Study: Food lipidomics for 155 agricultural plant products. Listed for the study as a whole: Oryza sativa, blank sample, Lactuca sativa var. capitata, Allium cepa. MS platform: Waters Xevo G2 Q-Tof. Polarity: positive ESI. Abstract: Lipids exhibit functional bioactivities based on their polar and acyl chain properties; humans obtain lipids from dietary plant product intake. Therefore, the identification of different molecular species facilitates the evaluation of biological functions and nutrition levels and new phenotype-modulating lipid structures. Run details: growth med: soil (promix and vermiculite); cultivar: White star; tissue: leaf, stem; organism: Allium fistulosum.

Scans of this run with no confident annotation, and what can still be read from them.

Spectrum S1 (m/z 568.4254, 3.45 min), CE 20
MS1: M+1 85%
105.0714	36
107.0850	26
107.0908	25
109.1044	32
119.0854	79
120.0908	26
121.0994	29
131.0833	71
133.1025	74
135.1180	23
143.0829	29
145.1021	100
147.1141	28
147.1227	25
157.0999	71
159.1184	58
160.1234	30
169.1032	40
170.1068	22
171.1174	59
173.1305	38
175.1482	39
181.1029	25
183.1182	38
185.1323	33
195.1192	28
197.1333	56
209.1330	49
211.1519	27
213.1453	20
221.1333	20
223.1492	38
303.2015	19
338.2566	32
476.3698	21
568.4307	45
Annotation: Fragments with one fitting formula: 171.1174 C13H15+, 119.0854 C9H11+, 107.0850 C8H11+. No confident formula. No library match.

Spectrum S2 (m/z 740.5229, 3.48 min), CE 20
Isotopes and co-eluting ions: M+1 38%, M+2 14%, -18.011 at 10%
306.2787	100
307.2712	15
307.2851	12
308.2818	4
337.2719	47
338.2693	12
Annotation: [M+H]+ of C41H74NO8P; probably LNAPE 18:2/N-18:2, CCCCCC=CCC=CCCCCCCCC(=O)NCCOP(=O)(O)OCC(O)COC(=O)CCCCCCCC=CCC=CCCCCC or a near isomer.
Assigned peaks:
- m/z 306.2787 C20H36NO+
- m/z 338.2693 C20H36NO3+
Possible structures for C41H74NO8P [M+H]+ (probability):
- LNAPE 18:2/N-18:2, CCCCCC=CCC=CCCCCCCCC(=O)NCCOP(=O)(O)OCC(O)COC(=O)CCCCCCCC=CCC=CCCCCC, p=0.72
- other, p=0.28

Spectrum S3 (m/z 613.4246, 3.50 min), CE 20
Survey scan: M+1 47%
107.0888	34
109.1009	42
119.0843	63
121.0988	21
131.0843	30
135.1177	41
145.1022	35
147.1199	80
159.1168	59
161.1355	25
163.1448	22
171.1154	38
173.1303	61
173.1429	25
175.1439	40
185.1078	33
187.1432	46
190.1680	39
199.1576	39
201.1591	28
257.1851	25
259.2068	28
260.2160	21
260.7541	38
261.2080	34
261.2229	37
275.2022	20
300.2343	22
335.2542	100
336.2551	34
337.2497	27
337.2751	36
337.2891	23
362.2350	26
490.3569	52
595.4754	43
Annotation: Best ion formula, uncertain: C41H57O4+. A better scan would help confirm this.

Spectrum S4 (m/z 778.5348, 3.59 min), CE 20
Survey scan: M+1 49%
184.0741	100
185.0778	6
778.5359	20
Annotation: Best ion formula, uncertain: C44H77NO8P+.
Assigned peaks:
- m/z 184.0741 C5H15NO4P+
- m/z 778.5359 C44H77NO8P+ precursor

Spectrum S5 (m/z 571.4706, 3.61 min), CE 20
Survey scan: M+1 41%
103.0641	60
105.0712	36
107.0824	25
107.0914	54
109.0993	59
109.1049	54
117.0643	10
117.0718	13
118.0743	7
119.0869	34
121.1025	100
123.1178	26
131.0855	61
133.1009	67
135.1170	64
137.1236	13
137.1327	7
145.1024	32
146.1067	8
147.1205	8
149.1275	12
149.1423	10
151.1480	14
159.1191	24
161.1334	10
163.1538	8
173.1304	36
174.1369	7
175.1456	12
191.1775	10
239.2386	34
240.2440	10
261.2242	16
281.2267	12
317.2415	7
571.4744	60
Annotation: Best ion formula, uncertain: C37H63O4+. A better scan would help confirm this.

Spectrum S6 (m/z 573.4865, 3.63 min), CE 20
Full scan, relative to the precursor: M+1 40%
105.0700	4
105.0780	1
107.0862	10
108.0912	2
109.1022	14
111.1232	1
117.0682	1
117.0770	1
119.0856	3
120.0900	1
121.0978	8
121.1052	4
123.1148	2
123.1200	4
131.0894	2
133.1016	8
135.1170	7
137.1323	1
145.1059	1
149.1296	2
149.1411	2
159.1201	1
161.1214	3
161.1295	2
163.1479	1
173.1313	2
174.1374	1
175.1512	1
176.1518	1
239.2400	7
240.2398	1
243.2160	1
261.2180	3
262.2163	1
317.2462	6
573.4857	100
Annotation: Best ion formula, uncertain: C37H65O4+. A better scan would help confirm this.

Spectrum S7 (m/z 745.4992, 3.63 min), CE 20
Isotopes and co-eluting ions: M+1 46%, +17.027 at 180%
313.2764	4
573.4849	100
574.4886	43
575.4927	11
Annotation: The ion is C40H74O10P+.

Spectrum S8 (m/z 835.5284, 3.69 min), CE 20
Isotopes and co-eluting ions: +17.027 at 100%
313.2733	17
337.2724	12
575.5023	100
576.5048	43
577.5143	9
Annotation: A weak lead: PI 34:2, C43H79O13P, [M+H]+.
Assigned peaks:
- m/z 313.2733 C19H37O3+
- m/z 575.5023 C37H67O4+

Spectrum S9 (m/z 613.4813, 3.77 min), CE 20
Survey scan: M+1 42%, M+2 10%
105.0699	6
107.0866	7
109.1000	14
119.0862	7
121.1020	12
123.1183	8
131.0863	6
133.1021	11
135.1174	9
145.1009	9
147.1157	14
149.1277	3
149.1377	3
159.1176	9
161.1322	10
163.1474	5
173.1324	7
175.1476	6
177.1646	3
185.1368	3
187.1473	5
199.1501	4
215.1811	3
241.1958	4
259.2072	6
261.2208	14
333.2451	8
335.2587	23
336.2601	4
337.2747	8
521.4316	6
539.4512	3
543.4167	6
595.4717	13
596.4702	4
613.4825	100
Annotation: Likely formula C39H64O5 ([M+H]+, ion C39H65O5+).
Assigned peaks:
- m/z 105.0699 C8H9+
- m/z 119.0862 C9H11+
- m/z 131.0863 C10H11+
- m/z 133.1021 C10H13+
- m/z 135.1174 C10H15+
- m/z 145.1009 C11H13+
- m/z 159.1176 C12H15+
- m/z 161.1322 C12H17+
- m/z 163.1474 C12H19+
- m/z 173.1324 C13H17+
- m/z 175.1476 C13H19+
- m/z 177.1646 C13H21+
- m/z 187.1473 C14H19+
- m/z 241.1958 C18H25+
- m/z 261.2208 C18H29O+
- m/z 335.2587 C21H35O3+
- m/z 337.2747 C21H37O3+
- m/z 595.4717 C39H63O4+ (H2O lost)
- m/z 613.4825 C39H65O5+ precursor

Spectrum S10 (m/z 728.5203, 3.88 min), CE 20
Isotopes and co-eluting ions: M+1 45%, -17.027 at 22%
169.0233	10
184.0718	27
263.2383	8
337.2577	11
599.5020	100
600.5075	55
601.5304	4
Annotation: [M+NH4]+ of C40H71O8P; a weak lead is CCCCCC=CCC=CCCCCCCCC(=O)OCC(COP(=O)(O)OC)OC(=O)CCCCCCCC=CCC=CCCCCC or something close to it.

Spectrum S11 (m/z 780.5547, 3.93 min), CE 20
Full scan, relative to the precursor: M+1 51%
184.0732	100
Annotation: Best ion formula, uncertain: C44H79NO8P+.
Assigned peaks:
- m/z 184.0732 C5H15NO4P+

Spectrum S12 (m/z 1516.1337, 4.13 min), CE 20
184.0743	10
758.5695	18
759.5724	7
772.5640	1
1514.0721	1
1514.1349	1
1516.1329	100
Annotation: The ion is C84H161N2O16P2+. This ion alone may not settle the call.

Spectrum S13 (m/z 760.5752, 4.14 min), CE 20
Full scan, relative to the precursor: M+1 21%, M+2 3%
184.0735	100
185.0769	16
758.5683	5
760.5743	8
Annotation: Likely formula C42H80NO8P ([M+H]+, ion C42H81NO8P+). Class: Glycerophospholipids. What was isolated is the M+2 isotope of that ion.

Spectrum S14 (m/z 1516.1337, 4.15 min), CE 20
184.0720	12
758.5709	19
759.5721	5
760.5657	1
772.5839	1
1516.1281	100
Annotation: The ion is C84H161N2O16P2+. This ion alone may not settle the call.

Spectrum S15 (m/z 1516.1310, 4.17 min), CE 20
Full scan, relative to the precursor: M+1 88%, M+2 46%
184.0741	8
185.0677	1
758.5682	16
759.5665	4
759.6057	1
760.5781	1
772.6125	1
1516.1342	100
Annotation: The ion is C84H161N2O16P2+. This ion alone may not settle the call.

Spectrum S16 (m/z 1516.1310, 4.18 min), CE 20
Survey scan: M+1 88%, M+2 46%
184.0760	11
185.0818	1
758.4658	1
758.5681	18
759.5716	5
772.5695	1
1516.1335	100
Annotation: The ion is C84H161N2O16P2+. This ion alone may not settle the call.
